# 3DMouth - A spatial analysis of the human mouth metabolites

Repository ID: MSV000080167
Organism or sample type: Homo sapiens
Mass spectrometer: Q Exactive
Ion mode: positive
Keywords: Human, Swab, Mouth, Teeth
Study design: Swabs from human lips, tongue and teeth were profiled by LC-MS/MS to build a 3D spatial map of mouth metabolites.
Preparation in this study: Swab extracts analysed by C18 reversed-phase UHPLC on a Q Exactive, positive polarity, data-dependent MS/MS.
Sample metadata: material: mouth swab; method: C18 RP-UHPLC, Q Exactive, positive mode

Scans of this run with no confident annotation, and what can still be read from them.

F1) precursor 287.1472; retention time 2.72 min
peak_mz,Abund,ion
101.0600,0.02,
111.0444,0.04,C6H7O2+ loss of C7H13N4Na
116.9633,0.02,
129.0550,0.01,
155.0702,0.09,
173.0808,0.27,C7H10N4Na+ loss of C6H10O2
174.0838,0.02,
179.0001,0.05,
205.0157,0.19,
214.0585,0.83,C9H9N3NaO2+ loss of C4H11N
215.0620,0.11,
223.0269,0.01,
232.0694,0.02,
244.0665,0.32,
245.0678,0.03,
270.1219,0.02,
271.0621,0.04,
287.1475,1.00,precursor
Interpretation: Tentative composition C13H20N4NaO2+. This ion alone may not settle the call. Estimated probability 0.74.

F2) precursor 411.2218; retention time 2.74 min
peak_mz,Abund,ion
83.0496,0.05,C5H7O+
89.0602,0.22,C4H9O2+
101.0601,0.06,C5H9O2+
111.0443,0.16,C6H7O2+
127.0756,0.03,
129.0546,0.08,C6H9O3+
133.0859,0.11,C6H13O3+
136.0616,0.02,
155.0701,0.53,
156.0735,0.05,
173.0808,1.00,C8H13O4+
174.0840,0.10,
217.1069,0.14,C10H17O5+ loss of C8H18O5
261.1329,0.13,C12H21O6+ loss of C6H14O4
283.1751,0.04,C12H27O7+ loss of C6H8O3
305.1589,0.05,C14H25O7+ loss of C4H10O3
319.0858,0.05,
393.2114,0.03,
Interpretation: [M+H]+ of C18H34O10; a weak lead is O=C(O)CCCCC(=O)OCCOCCOCCOCCOCCOCCO or something close to it. Estimated probability 0.51.
Possible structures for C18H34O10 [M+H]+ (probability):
O=C(O)CCCCC(=O)OCCOCCOCCOCCOCCOCCO 0.37
bis[2-[2-(2-hydroxyethoxy)ethoxy]ethyl] hexanedioate, O=C(CCCCC(=O)OCCOCCOCCO)OCCOCCOCCO 0.14
none of these 0.49

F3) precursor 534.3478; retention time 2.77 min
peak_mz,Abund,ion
87.0445,0.08,C4H7O2+
89.0602,0.88,C4H9O2+
90.0634,0.04,
103.0756,1.00,C5H11O2+
104.0789,0.06,
117.0912,0.04,
131.0703,0.03,
133.0859,0.64,C6H13O3+
134.0892,0.05,
147.1014,0.41,C7H15O3+
148.1047,0.04,
175.0964,0.02,
177.1119,0.20,C8H17O4+
178.1151,0.02,
221.1381,0.04,
517.3219,0.10,C23H49O12+ loss of NH3
518.3249,0.04,
534.3486,0.04,precursor
Interpretation: [M+NH4]+ of C23H48O12, probably COCCOCCOCCOCCOCCOCCOCCOCCOCCOCCOCCO. Estimated probability 0.77.
Possible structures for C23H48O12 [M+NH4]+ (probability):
COCCOCCOCCOCCOCCOCCOCCOCCOCCOCCOCCO 0.77
none of these 0.23

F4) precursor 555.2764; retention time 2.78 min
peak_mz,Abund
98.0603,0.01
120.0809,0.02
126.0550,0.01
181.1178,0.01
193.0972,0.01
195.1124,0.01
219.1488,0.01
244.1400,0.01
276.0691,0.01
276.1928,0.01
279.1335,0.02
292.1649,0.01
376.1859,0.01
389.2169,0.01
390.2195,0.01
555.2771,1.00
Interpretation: Small ions: 126.0550 C6H8NO2+, 120.0809 C8H10N+, 98.0603 C5H8NO+. No confident formula. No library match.

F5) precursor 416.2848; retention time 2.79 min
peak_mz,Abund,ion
89.0601,0.05,C4H9O2+
103.0757,1.00,C5H11O2+
104.0789,0.06,
117.0910,0.01,
133.0859,0.04,C6H13O3+
147.1015,0.40,C7H15O3+
148.1048,0.04,
177.1118,0.01,
191.1277,0.02,
399.2584,0.04,
400.2613,0.01,
416.2847,0.13,precursor
Interpretation: [M+NH4]+ of C18H38O9, probably COCCOCCOCCOCCOCCOCCOCCOCCOC. Class: Organooxygen compounds. Estimated probability 0.79.
Possible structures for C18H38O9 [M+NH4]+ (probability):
COCCOCCOCCOCCOCCOCCOCCOCCOC 0.79
none of these 0.21

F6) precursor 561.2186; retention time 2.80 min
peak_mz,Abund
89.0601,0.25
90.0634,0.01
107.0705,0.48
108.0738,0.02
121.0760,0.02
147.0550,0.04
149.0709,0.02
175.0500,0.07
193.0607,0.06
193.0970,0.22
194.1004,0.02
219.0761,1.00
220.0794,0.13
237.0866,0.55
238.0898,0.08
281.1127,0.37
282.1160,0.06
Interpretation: Small ions: 107.0705 C4H11O3+, 89.0601 C4H9O2+. No confident formula. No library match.

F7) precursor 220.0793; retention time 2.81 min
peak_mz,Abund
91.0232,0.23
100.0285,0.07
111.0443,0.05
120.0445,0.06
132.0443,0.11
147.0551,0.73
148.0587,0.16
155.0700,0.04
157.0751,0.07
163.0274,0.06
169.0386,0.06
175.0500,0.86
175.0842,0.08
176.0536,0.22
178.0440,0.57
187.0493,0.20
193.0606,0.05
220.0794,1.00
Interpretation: Composition C11H11N2O3+; not identified further. The selected precursor is its M+1 isotope peak. Estimated probability 0.96.

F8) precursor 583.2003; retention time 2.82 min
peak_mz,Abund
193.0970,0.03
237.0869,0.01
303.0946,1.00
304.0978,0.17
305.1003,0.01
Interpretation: Candidate ion formulas, none certain: C21H36N4O13P+, score 0.13. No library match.
